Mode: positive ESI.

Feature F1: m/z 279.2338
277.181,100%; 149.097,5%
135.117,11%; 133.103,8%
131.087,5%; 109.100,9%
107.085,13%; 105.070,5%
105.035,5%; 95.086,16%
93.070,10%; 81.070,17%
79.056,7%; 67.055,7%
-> Best ion formula, uncertain: C18H31O2+. Some main peaks are unassigned, so the spectrum may be mixed. Retention time: 5.4 min.

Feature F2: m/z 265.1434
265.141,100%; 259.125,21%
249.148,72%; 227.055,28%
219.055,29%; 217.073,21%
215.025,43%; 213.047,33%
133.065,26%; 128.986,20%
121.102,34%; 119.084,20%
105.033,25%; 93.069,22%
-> Best ion formula, uncertain: C15H21O4+. Retention time: 5.4 min.

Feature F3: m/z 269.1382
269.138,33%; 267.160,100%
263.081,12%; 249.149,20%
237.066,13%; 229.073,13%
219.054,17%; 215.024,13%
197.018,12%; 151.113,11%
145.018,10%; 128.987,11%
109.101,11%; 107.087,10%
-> Ion formula C14H21O5+; adduct and structure open. A better scan would help confirm this. Some main peaks are unassigned, so the spectrum may be mixed. Retention time: 5.4 min.

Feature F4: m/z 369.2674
369.264,43% (C21H37O5+ precursor); 367.209,30%
367.182,32%; 353.203,37%
335.193,22%; 277.217,26% (C18H29O2+ (C3H8O3 lost))
263.081,21%; 247.087,42%
229.144,100% (C12H21O4+); 173.119,20% (C9H17O3+)
125.097,23% (C8H13O+); 109.102,66% (C8H13+)
107.085,23% (C8H11+); 81.071,23% (C6H9+)
-> Best ion formula, uncertain: C21H37O5+. A better scan would help confirm this. Retention time: 5.5 min.

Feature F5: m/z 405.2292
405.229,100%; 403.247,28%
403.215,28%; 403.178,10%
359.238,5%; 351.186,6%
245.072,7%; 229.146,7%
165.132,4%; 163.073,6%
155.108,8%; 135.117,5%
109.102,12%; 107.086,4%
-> By mass alone: 109.102 C8H13+. Retention time: 5.6 min.

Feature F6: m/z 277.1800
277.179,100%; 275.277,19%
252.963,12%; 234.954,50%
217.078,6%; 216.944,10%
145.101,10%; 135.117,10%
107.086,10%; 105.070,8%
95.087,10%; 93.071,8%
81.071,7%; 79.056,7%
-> By mass alone: 95.087 C7H11+, 93.071 C7H9+, 81.071 C6H9+. Retention time: 5.2 min.

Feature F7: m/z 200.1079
200.108,33% (C13H14NO+ precursor); 194.993,12%
185.084,7%; 176.981,22%
174.982,24%; 159.036,5%
158.970,15%; 157.015,4%
156.973,7%; 110.055,5%
109.052,100%; 108.046,18% (C6H6NO+ (C7H8 lost))
107.072,15%; 106.066,16% (C7H8N+ (C6H6O lost))
-> Likely formula C13H13NO ([M+H]+, ion C13H14NO+). A better scan would help confirm this. Retention time: 5.1 min.

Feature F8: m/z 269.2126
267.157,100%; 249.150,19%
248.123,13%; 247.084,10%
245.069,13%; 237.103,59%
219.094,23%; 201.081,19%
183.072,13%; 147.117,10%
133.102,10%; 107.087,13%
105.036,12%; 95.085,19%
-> By mass alone: 107.087 C8H11+. Retention time: 5.1 min.

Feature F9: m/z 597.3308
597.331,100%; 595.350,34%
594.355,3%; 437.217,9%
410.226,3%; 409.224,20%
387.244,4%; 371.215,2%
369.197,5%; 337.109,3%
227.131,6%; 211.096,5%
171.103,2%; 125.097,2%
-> Ion formula C29H50NaO11+; adduct and structure open. Retention time: 5.7 min.

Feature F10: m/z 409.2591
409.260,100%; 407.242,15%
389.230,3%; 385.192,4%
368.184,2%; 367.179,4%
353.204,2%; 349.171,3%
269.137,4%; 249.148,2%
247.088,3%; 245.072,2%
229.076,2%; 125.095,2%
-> Formula candidates: C23H37O6+ (43% of fragment height). Retention time: 5.4 min.

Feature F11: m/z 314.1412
263.084,46%; 249.066,21%
245.072,79%; 231.055,44%
227.059,29%; 213.046,20%
189.045,14%; 150.063,13%
149.061,100% (C9H9O2+); 125.096,16% (C8H13O+)
109.100,14% (C8H13+); 105.034,48% (C7H5O+)
95.087,11% (C7H11+); 83.086,14% (C6H11+)
-> Best ion formula, uncertain: C18H20NO4+. A better scan would help confirm this. Retention time: 5.6 min.

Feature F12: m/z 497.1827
497.183,100% (C25H30NaO9+ precursor); 495.296,4%
494.321,2%; 494.284,1%
382.101,6%; 381.098,25% (C19H18NaO7+)
375.149,3% (C20H23O7+); 277.069,8%
261.112,7%; 234.083,3%
233.081,26%; 133.086,2% (C6H13O3+)
129.053,3%; 125.099,2%
-> Likely formula C25H30O9 ([M+Na]+, ion C25H30NaO9+). Likely class: Benzene and substituted derivatives. A better scan would help confirm this. Retention time: 5.7 min.

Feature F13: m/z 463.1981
463.198,100% (C22H32NaO9+ precursor); 461.291,19%
461.258,19%; 460.336,5%
460.283,5%; 348.116,4%
347.114,24% (C16H20NaO7+); 261.114,5% (C15H17O4+)
255.161,5% (C14H23O4+); 245.141,4% (C12H21O5+)
243.089,4% (C11H15O6+); 233.078,8% (C11H14NaO4+)
227.129,5% (C12H19O4+); 135.118,4% (C10H15+)
-> Likely formula C22H32O9 ([M+Na]+, ion C22H32NaO9+). A better scan would help confirm this. Retention time: 5.3 min.

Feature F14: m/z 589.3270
587.356,18%; 587.330,18%
553.304,22% (C29H45O10+ (2 H2O lost)); 415.236,28% (C21H35O8+)
401.221,56% (C20H33O8+); 397.228,27%
383.208,44% (C20H31O7+); 228.133,18%
227.129,100% (C12H19O4+); 213.113,46% (C11H17O4+)
189.113,44% (C9H17O4+); 171.102,21% (C9H15O3+)
157.087,20% (C8H13O3+); 125.097,34% (C8H13O+)
-> Best ion formula, uncertain: C29H49O12+. Retention time: 5.6 min.

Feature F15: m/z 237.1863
227.062,7%; 215.026,8%
191.060,7%; 163.077,23%
133.103,15% (C10H13+); 131.003,13%
123.082,7% (C8H11O+); 109.065,10% (C7H9O+)
107.087,11% (C8H11+); 105.069,10% (C8H9+)
105.034,100% (C7H5O+); 95.086,9% (C7H11+)
95.048,11% (C6H7O+); 81.072,8% (C6H9+)
-> Best ion formula, uncertain: C15H25O2+. Retention time: 5.3 min.

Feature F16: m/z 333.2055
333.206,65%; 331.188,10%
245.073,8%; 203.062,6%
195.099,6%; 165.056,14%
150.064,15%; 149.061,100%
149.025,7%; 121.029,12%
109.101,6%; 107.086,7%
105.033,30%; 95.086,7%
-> Formula candidates: C20H29O4+ (61% of fragment height). If right, neutral C20H28O4, [M+H]+. Assuming C20H29O4+: assigned ions: 165.056 C9H9O3+, 149.061 C9H9O2+, 149.025 C8H5O3+, 121.029 C7H5O2+, 109.101 C8H13+, 107.086 C8H11+, 105.033 C7H5O+, 95.086 C7H11+. Retention time: 5.2 min.

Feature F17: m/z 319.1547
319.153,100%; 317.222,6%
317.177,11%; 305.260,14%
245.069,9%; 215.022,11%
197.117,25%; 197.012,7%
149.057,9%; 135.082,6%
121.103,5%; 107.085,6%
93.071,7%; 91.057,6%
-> Best ion formula, uncertain: C18H23O5+. Retention time: 5.1 min.

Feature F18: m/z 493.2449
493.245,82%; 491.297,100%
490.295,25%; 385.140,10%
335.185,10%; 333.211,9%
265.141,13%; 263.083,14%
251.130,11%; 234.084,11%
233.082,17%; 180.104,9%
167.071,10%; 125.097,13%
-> Best ion formula, uncertain: C24H38NaO9+. This ion alone may not settle the call. Retention time: 5.3 min.

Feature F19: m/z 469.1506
469.150,100% (C23H26NaO9+ precursor); 467.262,3%
466.252,2%; 381.098,2%
367.180,2%; 349.175,1%
347.112,1%; 277.071,2%
262.117,1%; 261.111,5%
234.082,1%; 233.081,4%
149.060,1% (C9H9O2+); 129.053,1%
-> Likely formula C23H26O9 ([M+Na]+, ion C23H26NaO9+). Likely class: Benzene and substituted derivatives. Retention time: 5.1 min.
Structure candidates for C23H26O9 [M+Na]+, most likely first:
  0.22 O=C(OCCOCCOC(=O)c1ccccc1C(=O)OCCOCCO)c1ccccc1 (in silico)
  0.78 something else

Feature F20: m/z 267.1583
267.158,100% (C15H23O4+ precursor); 265.141,10%
250.146,6%; 249.148,26% (C15H21O3+ (H2O lost))
229.078,6%; 215.024,12%
211.103,6%; 203.061,6%
181.055,6%; 155.108,6% (C9H15O2+)
131.085,14% (C10H11+); 119.086,8% (C9H11+)
95.088,10% (C7H11+); 93.071,14% (C7H9+)
-> Likely formula C15H22O4 ([M+H]+, ion C15H23O4+). Retention time: 5.5 min.
Structure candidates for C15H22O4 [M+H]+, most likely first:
  0.43 CC1=COC2OC3(C)CCC4C(C)CCC1C24OO3
  0.05 Sambucinol, CC1=CC23OC4C(O)CC(C)(C4(CO)O2)C3(C)CC1
  0.52 something else

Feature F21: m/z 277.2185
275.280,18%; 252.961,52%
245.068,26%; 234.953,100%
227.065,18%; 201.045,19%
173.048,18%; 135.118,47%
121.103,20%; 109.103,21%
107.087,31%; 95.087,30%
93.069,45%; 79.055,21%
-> Best ion formula, uncertain: C18H29O2+. Retention time: 5.2 min.

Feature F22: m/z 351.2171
351.217,100% (C20H31O5+ precursor); 349.200,30%
335.191,10%; 291.197,10% (C18H27O3+ (C2H4O2 lost))
247.085,6%; 161.133,6% (C12H17+)
147.115,6% (C11H15+); 135.119,6%
121.102,5% (C9H13+); 119.085,8% (C9H11+)
107.086,7% (C8H11+); 105.072,7% (C8H9+)
93.068,5%; 91.055,5% (C7H7+)
-> Best ion formula, uncertain: C20H31O5+. Retention time: 5.5 min.

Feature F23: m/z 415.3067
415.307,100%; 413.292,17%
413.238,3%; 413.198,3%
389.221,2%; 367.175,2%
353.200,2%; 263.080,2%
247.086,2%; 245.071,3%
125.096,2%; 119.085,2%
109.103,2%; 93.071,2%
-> Formula candidates: C23H43O6+ (39% of fragment height). By mass alone: 93.071 C7H9+. Retention time: 5.6 min.

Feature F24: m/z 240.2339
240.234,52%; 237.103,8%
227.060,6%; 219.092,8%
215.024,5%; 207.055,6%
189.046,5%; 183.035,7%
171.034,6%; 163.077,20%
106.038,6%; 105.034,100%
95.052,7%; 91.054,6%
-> Best ion formula, uncertain: C15H30NO+. A better scan would help confirm this. Retention time: 5.1 min.

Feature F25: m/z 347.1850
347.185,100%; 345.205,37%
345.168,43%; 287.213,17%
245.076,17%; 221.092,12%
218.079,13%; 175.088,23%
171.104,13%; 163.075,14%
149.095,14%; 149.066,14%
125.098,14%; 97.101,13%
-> Best ion formula, uncertain: C20H27O5+. Retention time: 5.3 min.

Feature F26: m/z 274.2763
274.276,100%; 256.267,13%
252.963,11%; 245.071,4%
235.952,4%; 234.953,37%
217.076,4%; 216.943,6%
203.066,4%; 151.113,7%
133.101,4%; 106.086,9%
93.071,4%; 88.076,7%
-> Best ion formula, uncertain: C16H36NO2+. A better scan would help confirm this. Retention time: 5.3 min.

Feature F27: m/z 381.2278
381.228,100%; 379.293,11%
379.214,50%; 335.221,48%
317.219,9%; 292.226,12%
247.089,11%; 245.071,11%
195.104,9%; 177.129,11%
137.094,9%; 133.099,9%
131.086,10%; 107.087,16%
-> Formula candidates: C22H29N4O2+ (69% of fragment height). Losses from the precursor: CH2O2 to 335.221. By mass alone: 107.087 C8H11+. Retention time: 5.1 min.

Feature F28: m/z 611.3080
611.310,100% (C29H48NaO12+ precursor); 609.334,6%
608.345,2%; 438.223,2%
437.220,10%; 424.207,4%
423.203,20%; 337.107,3% (C11H22NaO10+)
267.159,2%; 227.129,4% (C12H19O4+)
213.115,2% (C11H17O4+); 211.095,6%
197.082,3% (C10H13O4+); 125.097,2% (C8H13O+)
-> Best ion formula, uncertain: C29H48NaO12+. Retention time: 5.6 min.

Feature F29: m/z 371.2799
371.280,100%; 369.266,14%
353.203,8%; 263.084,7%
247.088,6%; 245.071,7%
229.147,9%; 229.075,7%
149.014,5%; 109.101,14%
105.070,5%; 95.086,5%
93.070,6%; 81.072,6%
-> Formula candidates: C21H39O5+ (52% of fragment height). By mass alone: 81.072 C6H9+. Retention time: 5.5 min.

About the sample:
Source: Homo sapiens
Acquired on: impact
Method: C18 reverse phase, positive ESI, Bruker Maxis Impact
Extract: methanol-water (1:1)
Material: feces
Clinical group: type 1 diabetes
Project: SEED Grants - - Fecal
